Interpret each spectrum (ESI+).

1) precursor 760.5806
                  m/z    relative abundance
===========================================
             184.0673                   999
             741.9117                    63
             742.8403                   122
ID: Composition C42H83NO8P+; not identified further. Much of the strong signal is not assigned to this ion. RT 66.1 min.

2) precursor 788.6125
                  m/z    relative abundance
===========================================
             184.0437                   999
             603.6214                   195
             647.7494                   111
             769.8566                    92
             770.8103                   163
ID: Composition C44H87NO8P+; not identified further. This scan alone may not settle the call. RT 66.1 min.

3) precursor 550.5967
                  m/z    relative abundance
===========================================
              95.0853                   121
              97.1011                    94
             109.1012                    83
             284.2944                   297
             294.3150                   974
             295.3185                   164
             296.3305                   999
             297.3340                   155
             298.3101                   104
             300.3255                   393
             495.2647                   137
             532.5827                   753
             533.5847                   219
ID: Low-mass fragments fit 109.1012 C8H13+, 97.1011 C7H13+, 95.0853 C7H11+. No confident formula. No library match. RT 66.1 min.

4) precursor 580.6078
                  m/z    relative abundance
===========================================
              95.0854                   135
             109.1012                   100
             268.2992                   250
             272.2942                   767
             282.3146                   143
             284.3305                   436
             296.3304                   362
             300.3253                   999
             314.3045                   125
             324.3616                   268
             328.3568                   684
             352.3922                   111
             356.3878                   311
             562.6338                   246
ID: Low-mass fragments fit 109.1012 C8H13+, 95.0854 C7H11+. No confident formula. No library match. RT 66.3 min.

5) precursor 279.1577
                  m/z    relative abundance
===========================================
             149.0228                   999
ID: [M+H]+ of C16H22O4; a weak lead is Dibutyl phthalate, CCCCOC(=O)c1ccccc1C(=O)OCCCC or something close to it. Class: Benzene and substituted derivatives. RT 66.3 min.
Ranked candidates for C16H22O4 [M+H]+: Dibutyl phthalate, CCCCOC(=O)c1ccccc1C(=O)OCCCC, p=52%; Diisobutyl phthalate, CC(C)COC(=O)c1ccccc1C(=O)OCC(C)C, p=7%; MEHP, CCCCC(CC)COC(=O)c1ccccc1C(=O)O, p=5%; something else, p=36%

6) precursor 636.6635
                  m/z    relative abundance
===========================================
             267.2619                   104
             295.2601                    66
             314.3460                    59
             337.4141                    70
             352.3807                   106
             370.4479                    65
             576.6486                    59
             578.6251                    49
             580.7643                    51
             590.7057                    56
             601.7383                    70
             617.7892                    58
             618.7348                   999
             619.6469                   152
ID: Best ion formula, uncertain: C42H86NO2+. RT 66.3 min.

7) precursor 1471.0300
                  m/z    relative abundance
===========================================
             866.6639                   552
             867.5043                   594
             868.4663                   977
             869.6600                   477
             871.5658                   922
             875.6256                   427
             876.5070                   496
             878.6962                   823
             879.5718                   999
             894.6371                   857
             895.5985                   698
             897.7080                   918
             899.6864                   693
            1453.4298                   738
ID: Best ion formula, uncertain: C81H150NO17P2+. Much of the strong signal is not assigned to this ion. RT 66.4 min.

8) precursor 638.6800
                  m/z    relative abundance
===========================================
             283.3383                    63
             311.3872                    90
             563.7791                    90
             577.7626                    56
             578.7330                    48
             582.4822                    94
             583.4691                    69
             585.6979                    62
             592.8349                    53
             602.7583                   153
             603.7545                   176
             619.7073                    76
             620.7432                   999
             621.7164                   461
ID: Best ion formula, uncertain: C42H88NO2+. This scan alone may not settle the call. RT 66.4 min.

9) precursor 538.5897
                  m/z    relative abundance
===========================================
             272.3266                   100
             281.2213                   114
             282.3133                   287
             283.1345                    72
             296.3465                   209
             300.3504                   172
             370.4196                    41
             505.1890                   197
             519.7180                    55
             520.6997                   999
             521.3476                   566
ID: Best ion formula, uncertain: C36H76NO+. RT 66.5 min.

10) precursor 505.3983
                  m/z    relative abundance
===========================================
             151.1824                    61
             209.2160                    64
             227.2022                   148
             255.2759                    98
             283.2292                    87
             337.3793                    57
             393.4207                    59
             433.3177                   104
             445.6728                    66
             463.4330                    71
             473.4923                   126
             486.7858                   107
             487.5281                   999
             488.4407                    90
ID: Best ion formula, uncertain: C30H53N2O4+. This scan alone may not settle the call. RT 66.7 min.

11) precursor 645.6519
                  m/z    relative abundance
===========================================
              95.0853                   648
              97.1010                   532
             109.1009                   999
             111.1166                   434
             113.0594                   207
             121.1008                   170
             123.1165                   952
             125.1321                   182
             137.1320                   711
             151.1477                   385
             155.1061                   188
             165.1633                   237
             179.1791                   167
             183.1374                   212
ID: Best ion formula, uncertain: C44H85O2+. RT 66.8 min.

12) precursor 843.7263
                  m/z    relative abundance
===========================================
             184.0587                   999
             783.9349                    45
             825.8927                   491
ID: Best ion formula, uncertain: C49H100N2O6P+. This scan alone may not settle the call. RT 66.8 min.

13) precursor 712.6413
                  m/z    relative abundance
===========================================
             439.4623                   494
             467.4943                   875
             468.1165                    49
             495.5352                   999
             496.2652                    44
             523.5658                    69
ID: Composition C43H86NO6+; not identified further. This scan alone may not settle the call. RT 66.9 min.

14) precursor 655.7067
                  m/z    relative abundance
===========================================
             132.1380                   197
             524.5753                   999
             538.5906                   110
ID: Reads as inorganic or metal-containing ion. RT 66.9 min.

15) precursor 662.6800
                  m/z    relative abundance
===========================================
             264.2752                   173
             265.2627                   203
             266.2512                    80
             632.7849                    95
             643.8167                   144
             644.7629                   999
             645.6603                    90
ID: Best ion formula, uncertain: C44H88NO2+. This scan alone may not settle the call. Much of the strong signal is not assigned to this ion. RT 66.9 min.

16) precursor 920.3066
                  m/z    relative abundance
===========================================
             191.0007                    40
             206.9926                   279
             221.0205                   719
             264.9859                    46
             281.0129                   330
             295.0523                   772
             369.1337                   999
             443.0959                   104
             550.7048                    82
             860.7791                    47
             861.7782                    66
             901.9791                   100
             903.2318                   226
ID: Reads as siloxane background ion. This scan alone may not settle the call. RT 67.0 min.

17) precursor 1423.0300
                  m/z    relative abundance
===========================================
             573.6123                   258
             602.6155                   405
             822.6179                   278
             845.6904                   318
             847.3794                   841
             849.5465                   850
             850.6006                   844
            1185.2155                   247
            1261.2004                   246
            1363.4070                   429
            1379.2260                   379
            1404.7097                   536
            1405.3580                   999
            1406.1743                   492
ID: Best ion formula, uncertain: C77H150NO17P2+. Much of the strong signal is not assigned to this ion. RT 67.1 min.

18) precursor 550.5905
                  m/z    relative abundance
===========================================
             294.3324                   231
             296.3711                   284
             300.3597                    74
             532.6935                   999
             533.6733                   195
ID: Best ion formula, uncertain: C37H76NO+. This scan alone may not settle the call. RT 67.1 min.

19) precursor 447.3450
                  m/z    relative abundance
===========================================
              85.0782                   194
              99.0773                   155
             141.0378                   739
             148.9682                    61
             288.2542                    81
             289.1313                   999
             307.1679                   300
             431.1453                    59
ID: Best ion formula, uncertain: C28H47O4+. This scan alone may not settle the call. Much of the strong signal is not assigned to this ion. RT 67.1 min.

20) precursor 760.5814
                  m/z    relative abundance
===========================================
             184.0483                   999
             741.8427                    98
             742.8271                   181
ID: Composition C42H83NO8P+; not identified further. This scan alone may not settle the call. RT 67.2 min.

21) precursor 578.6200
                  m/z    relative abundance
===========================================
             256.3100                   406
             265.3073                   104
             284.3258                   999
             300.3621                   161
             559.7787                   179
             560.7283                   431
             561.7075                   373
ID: Best ion formula, uncertain: C39H80NO+. This scan alone may not settle the call. RT 67.2 min.

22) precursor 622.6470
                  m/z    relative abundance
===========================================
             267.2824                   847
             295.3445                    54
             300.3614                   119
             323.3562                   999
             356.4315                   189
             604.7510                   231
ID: Best ion formula, uncertain: C41H84NO2+. This scan alone may not settle the call. Much of the strong signal is not assigned to this ion. RT 67.2 min.

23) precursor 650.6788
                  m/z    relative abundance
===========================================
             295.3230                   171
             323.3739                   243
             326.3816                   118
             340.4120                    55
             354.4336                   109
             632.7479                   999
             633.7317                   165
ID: Best ion formula, uncertain: C43H88NO2+. This scan alone may not settle the call. RT 67.3 min.

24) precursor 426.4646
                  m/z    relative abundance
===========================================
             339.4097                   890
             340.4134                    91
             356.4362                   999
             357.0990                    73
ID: Composition C28H60NO+; not identified further. This scan alone may not settle the call. RT 67.5 min.

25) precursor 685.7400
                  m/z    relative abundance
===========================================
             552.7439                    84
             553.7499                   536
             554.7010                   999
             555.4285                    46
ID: Reads as inorganic or metal-containing ion. This scan alone may not settle the call. RT 67.5 min.

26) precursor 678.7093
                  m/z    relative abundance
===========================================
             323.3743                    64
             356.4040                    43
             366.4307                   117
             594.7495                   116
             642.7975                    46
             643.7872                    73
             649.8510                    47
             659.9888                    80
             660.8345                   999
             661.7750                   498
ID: Reads as inorganic or metal-containing ion. This scan alone may not settle the call. RT 67.6 min.

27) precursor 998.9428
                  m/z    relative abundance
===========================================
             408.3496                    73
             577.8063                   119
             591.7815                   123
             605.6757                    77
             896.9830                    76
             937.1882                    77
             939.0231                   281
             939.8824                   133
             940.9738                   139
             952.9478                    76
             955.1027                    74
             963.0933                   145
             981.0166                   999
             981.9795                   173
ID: Best ion formula, uncertain: C65H124NO5+. RT 67.7 min.

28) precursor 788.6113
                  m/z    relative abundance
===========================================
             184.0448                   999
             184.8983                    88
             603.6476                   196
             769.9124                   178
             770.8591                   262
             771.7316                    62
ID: Best ion formula, uncertain: C44H87NO8P+. RT 67.7 min.

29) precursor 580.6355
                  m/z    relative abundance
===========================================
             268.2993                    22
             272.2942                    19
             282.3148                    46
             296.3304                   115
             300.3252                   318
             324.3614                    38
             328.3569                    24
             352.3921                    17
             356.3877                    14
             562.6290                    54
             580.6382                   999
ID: C39H82NO+; most likely C39H81NO as [M+H]+. No structure assigned. Class: Organonitrogen compounds. RT 67.7 min.

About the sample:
Sample origin: Homo sapiens
Acquired on: LTQ Orbitrap Velos
Method: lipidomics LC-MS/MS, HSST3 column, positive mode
Material: primary lung fibroblasts
Treatment: mock infection (control)
Time: 36 h
Title: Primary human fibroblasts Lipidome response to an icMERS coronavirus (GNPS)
